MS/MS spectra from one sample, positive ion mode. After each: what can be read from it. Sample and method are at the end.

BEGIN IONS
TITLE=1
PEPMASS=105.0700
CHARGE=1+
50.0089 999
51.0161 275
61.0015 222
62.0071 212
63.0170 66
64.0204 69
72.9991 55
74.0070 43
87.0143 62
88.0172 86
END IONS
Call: Composition C8H9+; not identified further. Some main peaks are unassigned, so the spectrum may be mixed. Observed at 1.9 min.

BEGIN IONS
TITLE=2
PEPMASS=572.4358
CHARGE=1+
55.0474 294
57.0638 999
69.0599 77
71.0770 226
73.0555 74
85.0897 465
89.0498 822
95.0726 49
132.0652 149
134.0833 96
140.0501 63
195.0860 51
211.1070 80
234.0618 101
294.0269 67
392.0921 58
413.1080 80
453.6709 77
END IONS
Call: Composition C28H62NO10+; not identified further. A better scan would help confirm this. Some main peaks are unassigned, so the spectrum may be mixed. Observed at 2.3 min.

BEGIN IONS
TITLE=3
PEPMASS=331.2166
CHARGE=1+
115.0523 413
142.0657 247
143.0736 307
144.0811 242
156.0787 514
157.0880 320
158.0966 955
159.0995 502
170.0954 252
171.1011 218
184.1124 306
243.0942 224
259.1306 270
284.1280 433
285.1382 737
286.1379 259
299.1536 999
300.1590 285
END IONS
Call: Best ion formula, uncertain: C23H27N2+. Some main peaks are unassigned, so the spectrum may be mixed. Observed at 1.8 min.

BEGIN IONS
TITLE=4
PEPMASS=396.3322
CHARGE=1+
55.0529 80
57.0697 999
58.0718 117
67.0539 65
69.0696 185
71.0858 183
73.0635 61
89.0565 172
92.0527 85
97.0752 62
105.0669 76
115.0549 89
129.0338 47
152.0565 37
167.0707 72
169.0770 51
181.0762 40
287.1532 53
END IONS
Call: C20H46NO6+; most likely C20H42O6 as [M+NH4]+. No structure assigned. A better scan would help confirm this. Observed at 2.4 min.
Assigned peaks: 55.0529 = C4H7+ | 57.0697 = C4H9+ | 67.0539 = C5H7+ | 69.0696 = C5H9+ | 71.0858 = C5H11+ | 73.0635 = C4H9O+ | 115.0549 = C9H7+
Candidates for C20H42O6 [M+NH4]+, with the chance of each: 2-[2-[2-[2-(2-decoxyethoxy)ethoxy]ethoxy]ethoxy]ethanol, CCCCCCCCCCOCCOCCOCCOCCOCCO 27% | 2-[2-[12-[2-(2-hydroxyethoxy)ethoxy]dodecoxy]ethoxy]ethanol, OCCOCCOCCCCCCCCCCCCOCCOCCO 6% | other 67%

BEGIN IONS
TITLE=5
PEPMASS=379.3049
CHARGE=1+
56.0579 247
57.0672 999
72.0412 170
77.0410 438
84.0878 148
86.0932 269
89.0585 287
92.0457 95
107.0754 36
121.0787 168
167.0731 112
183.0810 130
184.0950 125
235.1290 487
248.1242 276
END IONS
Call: Best ion formula, uncertain: C20H43O6+. Another ion of the same compound would help confirm this. Some main peaks are unassigned, so the spectrum may be mixed. Observed at 2.4 min.

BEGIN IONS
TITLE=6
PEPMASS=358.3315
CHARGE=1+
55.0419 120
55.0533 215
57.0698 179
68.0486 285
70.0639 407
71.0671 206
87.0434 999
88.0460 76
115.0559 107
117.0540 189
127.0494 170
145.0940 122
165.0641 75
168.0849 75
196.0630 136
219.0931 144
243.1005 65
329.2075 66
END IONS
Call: Best ion formula, uncertain: C21H44NO3+. A better scan would help confirm this. Observed at 2.4 min.
Assigned peaks: 55.0533 = C4H7+ | 57.0698 = C4H9+ | 68.0486 = C4H6N+ | 70.0639 = C4H8N+ | 87.0434 = C4H7O2+ | 117.0540 = C5H9O3+

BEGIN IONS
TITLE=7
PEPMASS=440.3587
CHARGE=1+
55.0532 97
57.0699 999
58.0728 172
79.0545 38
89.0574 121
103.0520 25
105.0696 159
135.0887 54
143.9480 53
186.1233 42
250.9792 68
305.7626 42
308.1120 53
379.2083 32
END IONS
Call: Best ion formula, uncertain: C22H50NO7+. Observed at 2.3 min.
Assigned peaks: 55.0532 = C4H7+ | 57.0699 = C4H9+ | 105.0696 = C8H9+
Candidates for C22H46O7 [M+NH4]+, with the chance of each: CCCCCCOCCOCCOCCOCCOCCOCCOCCCC 12% | CCCCCCCCCCOCCOCCOCCOCCOCCOCCO 4% | other 84%

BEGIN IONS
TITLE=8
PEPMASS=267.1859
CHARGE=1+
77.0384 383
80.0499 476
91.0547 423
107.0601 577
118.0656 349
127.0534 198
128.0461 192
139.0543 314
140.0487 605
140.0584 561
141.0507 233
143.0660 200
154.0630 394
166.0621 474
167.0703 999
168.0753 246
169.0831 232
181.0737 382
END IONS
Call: Composition C18H23N2+; not identified further. A better scan would help confirm this. Observed at 1.8 min.
Assigned peaks: 77.0384 = C6H5+ (loss of C12H18N2) | 80.0499 = C5H6N+ (loss of C13H17N) | 91.0547 = C7H7+ (loss of C11H16N2) | 107.0601 = C6H7N2+ (loss of C12H16) | 118.0656 = C8H8N+ (loss of C10H15N) | 127.0534 = C10H7+ (loss of C8H16N2) | 139.0543 = C11H7+ (loss of C7H16N2) | 140.0487 = C10H6N+ (loss of C8H17N) | 154.0630 = C11H8N+ (loss of C7H15N) | 181.0737 = C12H9N2+ (loss of C6H14)

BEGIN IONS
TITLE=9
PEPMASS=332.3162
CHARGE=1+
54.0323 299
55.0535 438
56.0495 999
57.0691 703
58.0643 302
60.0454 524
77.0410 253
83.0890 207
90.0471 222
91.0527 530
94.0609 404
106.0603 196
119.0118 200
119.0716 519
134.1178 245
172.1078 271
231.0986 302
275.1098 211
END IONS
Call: Composition C19H42NO3+; not identified further. A better scan would help confirm this. Observed at 2.3 min.

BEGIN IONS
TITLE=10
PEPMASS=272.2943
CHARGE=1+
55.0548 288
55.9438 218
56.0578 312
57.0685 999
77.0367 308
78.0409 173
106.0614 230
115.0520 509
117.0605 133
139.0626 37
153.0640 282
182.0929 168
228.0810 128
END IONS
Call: Best ion formula, uncertain: C17H38NO+. A better scan would help confirm this. Some main peaks are unassigned, so the spectrum may be mixed. Observed at 2.3 min.

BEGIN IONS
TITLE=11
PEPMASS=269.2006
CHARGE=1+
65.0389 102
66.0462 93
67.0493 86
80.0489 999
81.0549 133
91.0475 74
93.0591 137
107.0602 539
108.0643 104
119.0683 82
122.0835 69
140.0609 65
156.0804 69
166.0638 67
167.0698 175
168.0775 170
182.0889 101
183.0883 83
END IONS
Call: Likely 6PPD, CC(C)CC(C)Nc1ccc(Nc2ccccc2)cc1 (C18H24N2, [M+H]+). Class: Organonitrogen compounds. Observed at 1.8 min.
Assigned peaks: 65.0389 = C5H5+ | 80.0489 = C5H6N+ (loss of C13H19N) | 107.0602 = C6H7N2+ (loss of C12H18) | 156.0804 = C11H10N+ (loss of C7H15N)
Candidates for C18H24N2 [M+H]+, with the chance of each: 6PPD, CC(C)CC(C)Nc1ccc(Nc2ccccc2)cc1 86% | 4-N-hexan-2-yl-1-N-phenylbenzene-1,4-diamine, CCCCC(C)Nc1ccc(Nc2ccccc2)cc1 4% | other 10%

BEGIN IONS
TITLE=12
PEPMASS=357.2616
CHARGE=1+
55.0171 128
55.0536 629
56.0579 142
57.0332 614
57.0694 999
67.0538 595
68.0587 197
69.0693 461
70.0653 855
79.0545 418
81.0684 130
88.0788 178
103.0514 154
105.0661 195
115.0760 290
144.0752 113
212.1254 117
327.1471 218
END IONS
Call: By mass alone: 79.0545 C6H7+, 70.0653 C4H8N+, 69.0693 C5H9+, 57.0694 C4H9+, 57.0332 C3H5O+, 55.0536 C4H7+, 55.0171 C3H3O+. Commonly read as 70.0653 (proline immonium), though other structures fit. Observed at 2.4 min.

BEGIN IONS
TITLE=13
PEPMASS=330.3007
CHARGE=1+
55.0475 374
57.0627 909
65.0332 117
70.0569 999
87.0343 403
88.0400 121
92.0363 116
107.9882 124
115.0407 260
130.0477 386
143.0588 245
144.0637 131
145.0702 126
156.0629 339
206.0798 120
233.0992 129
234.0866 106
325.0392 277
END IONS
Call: Best ion formula, uncertain: C19H40NO3+. A better scan would help confirm this. Some main peaks are unassigned, so the spectrum may be mixed. Observed at 2.1 min.

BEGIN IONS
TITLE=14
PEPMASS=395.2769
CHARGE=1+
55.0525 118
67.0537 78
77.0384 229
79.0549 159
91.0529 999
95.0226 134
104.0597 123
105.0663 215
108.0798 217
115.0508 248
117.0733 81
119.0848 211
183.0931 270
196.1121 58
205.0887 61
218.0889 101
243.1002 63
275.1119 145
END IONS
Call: Best ion formula, uncertain: C23H39O5+. Observed at 2.4 min.
Assigned peaks: 55.0525 = C4H7+ | 67.0537 = C5H7+ | 77.0384 = C6H5+ | 79.0549 = C6H7+ | 91.0529 = C7H7+ | 119.0848 = C9H11+
Candidates for C23H38O5 [M+H]+, with the chance of each: Gemeprost, CCCCC(C)(C)C(O)C=CC1C(O)CC(=O)C1CCCCC=CC(=O)OC 36% | other 64%

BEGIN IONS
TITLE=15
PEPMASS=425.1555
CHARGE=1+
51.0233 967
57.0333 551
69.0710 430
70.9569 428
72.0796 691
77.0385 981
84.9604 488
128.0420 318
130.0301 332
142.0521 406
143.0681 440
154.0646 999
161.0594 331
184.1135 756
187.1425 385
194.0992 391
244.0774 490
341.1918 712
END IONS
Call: By mass alone: 77.0385 C6H5+, 72.0796 C4H10N+, 69.0710 C5H9+, 57.0333 C3H5O+, 51.0233 C4H3+. Observed at 1.8 min.

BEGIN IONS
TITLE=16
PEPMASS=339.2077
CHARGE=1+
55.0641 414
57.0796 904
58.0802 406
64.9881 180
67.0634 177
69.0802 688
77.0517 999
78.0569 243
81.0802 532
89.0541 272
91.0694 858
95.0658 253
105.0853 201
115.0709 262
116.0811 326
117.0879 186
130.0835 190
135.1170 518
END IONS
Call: Best ion formula, uncertain: C21H27N2O2+. A better scan would help confirm this. Some main peaks are unassigned, so the spectrum may be mixed. Observed at 2.5 min.

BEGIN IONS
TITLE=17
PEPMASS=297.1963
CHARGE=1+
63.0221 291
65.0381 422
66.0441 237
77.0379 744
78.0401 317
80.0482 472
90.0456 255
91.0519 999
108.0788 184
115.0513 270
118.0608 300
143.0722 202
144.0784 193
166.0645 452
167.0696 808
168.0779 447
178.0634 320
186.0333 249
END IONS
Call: Best ion formula, uncertain: C19H25N2O+. A better scan would help confirm this. Some main peaks are unassigned, so the spectrum may be mixed. Observed at 1.6 min.

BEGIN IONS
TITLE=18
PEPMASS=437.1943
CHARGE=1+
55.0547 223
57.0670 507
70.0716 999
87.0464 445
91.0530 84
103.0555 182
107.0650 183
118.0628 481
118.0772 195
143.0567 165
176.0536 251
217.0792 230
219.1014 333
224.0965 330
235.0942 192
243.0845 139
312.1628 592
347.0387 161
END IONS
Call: Best ion formula, uncertain: C24H30NaO6+. A better scan would help confirm this. Some main peaks are unassigned, so the spectrum may be mixed. Observed at 2.3 min.

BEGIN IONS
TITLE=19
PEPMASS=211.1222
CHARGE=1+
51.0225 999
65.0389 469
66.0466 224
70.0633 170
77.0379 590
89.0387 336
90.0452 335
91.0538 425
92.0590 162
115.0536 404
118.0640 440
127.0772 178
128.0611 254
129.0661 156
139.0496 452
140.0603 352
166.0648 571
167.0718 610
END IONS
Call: C14H15N2+; most likely C14H14N2 as [M+H]+. No structure assigned. Observed at 1.8 min.
Assigned peaks: 51.0225 = C4H3+ (loss of C10H12N2) | 65.0389 = C5H5+ (loss of C9H10N2) | 70.0633 = C4H8N+ (loss of C10H7N) | 77.0379 = C6H5+ (loss of C8H10N2) | 89.0387 = C7H5+ (loss of C7H10N2) | 91.0538 = C7H7+ (loss of C7H8N2) | 115.0536 = C9H7+ (loss of C5H8N2) | 118.0640 = C8H8N+ (loss of C6H7N) | 166.0648 = C12H8N+ (loss of C2H7N)
Candidates for C14H14N2 [M+H]+, with the chance of each: N,N-diphenylaziridin-1-amine, c1ccc(N(c2ccccc2)N2CC2)cc1 7% | 2-ethenyl-1,1-diphenylhydrazine, C=CNN(c1ccccc1)c1ccccc1 5% | other 88%

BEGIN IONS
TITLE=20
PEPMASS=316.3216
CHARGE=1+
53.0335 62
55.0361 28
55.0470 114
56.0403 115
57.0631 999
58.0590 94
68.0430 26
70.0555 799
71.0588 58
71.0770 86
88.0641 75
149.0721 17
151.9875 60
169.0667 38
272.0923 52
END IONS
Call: Composition C19H42NO2+; not identified further. A better scan would help confirm this. Some main peaks are unassigned, so the spectrum may be mixed. Observed at 2.3 min.

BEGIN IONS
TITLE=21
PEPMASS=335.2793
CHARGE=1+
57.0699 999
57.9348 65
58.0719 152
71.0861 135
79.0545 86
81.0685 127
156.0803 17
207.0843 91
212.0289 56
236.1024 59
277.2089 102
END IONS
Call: C18H39O5+; most likely C18H38O5 as [M+H]+. No structure assigned. Class: Organooxygen compounds. A better scan would help confirm this. Observed at 2.4 min.
Assigned peaks: 57.0699 = C4H9+ | 71.0861 = C5H11+ | 79.0545 = C6H7+ | 81.0685 = C6H9+
Candidates for C18H38O5 [M+H]+, with the chance of each: 2-[2-[2-(2-decoxyethoxy)ethoxy]ethoxy]ethanol, CCCCCCCCCCOCCOCCOCCOCCO 13% | 1-[2-[2-[2-(2-butoxyethoxy)ethoxy]ethoxy]ethoxy]hexane, CCCCCCOCCOCCOCCOCCOCCCC 4% | other 83%

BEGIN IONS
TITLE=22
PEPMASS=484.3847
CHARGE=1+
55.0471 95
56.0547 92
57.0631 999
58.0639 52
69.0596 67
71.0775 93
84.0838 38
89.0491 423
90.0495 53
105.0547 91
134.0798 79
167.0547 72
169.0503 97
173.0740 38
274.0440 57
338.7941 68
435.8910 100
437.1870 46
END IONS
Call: Composition C24H54NO8+; not identified further. A better scan would help confirm this. Some main peaks are unassigned, so the spectrum may be mixed. Observed at 2.3 min.

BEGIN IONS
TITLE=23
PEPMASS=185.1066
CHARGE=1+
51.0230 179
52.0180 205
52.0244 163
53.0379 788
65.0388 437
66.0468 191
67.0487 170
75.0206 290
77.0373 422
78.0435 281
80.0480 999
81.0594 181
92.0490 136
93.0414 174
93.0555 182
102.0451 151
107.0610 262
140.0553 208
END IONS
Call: [M+H]+ of C12H12N2; a weak lead is N-Phenyl-1,4-benzenediamine, Nc1ccc(Nc2ccccc2)cc1 or something close to it. Observed at 1.8 min.
Assigned peaks: 51.0230 = C4H3+ (loss of C8H10N2) | 52.0180 = C3H2N+ (loss of C9H11N) | 53.0379 = C4H5+ (loss of C8H8N2) | 65.0388 = C5H5+ (loss of C7H8N2) | 77.0373 = C6H5+ (loss of C6H8N2) | 80.0480 = C5H6N+ (loss of C7H7N) | 92.0490 = C6H6N+ (loss of C6H7N) | 107.0610 = C6H7N2+ (loss of C6H6)
Candidates for C12H12N2 [M+H]+, with the chance of each: N-Phenyl-1,4-benzenediamine, Nc1ccc(Nc2ccccc2)cc1 45% | other 55%

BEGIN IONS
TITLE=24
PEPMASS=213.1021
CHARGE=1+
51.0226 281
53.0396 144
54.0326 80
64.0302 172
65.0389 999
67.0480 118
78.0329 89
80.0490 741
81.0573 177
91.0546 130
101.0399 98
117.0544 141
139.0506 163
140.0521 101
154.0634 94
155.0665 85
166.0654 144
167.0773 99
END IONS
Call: C13H13N2O+; most likely C13H12N2O as [M+H]+. No structure assigned. A better scan would help confirm this. Observed at 2.4 min.
Assigned peaks: 51.0226 = C4H3+ (loss of C9H10N2O) | 53.0396 = C4H5+ (loss of C9H8N2O) | 54.0326 = C3H4N+ (loss of C10H9NO) | 65.0389 = C5H5+ (loss of C8H8N2O) | 78.0329 = C5H4N+ (loss of C8H9NO) | 80.0490 = C5H6N+ (loss of C8H7NO) | 91.0546 = C7H7+ (loss of C6H6N2O) | 101.0399 = C8H5+ (loss of C5H8N2O) | 154.0634 = C11H8N+ (loss of C2H5NO) | 166.0654 = C12H8N+ (loss of CH5NO)
Candidates for C13H12N2O [M+H]+, with the chance of each: N-anilino-N-phenylformamide, O=CN(Nc1ccccc1)c1ccccc1 5% | 1,1-diphenylurea, NC(=O)N(c1ccccc1)c1ccccc1 4% | 1,3-Diphenylurea, O=C(Nc1ccccc1)Nc1ccccc1 3% | other 88%

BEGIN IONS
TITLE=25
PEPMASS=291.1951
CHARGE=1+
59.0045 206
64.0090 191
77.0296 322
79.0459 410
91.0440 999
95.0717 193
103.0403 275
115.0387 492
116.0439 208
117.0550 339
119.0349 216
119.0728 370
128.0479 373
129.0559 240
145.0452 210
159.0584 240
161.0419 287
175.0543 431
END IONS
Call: Best ion formula, uncertain: C18H27O3+. A better scan would help confirm this. Some main peaks are unassigned, so the spectrum may be mixed. Observed at 2.3 min.

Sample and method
Organism or sample type: Antarctic bacteria
Acquired on: Agilent QTOF
Study: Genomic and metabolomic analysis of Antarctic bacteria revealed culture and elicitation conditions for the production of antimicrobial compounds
